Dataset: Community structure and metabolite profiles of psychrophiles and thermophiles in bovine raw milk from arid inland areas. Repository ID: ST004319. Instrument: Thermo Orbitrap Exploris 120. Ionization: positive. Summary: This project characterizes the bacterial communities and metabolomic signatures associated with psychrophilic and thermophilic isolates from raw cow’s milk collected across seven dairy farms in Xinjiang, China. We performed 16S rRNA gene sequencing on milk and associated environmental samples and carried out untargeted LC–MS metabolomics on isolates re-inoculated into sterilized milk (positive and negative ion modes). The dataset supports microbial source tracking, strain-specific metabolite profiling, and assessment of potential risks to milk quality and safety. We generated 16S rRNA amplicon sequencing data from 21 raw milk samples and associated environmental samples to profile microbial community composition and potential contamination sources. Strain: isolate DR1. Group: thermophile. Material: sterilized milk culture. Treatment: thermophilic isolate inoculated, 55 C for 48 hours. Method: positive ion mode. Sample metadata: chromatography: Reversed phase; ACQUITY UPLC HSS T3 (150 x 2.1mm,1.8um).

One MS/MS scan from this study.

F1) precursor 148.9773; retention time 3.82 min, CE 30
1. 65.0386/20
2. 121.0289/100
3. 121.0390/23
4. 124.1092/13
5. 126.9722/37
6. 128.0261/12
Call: Reads as iron adduct ion (FeC3H6N2Na+). This scan alone may not settle the call. Confidence 0.94. The spectrum may be mixed.
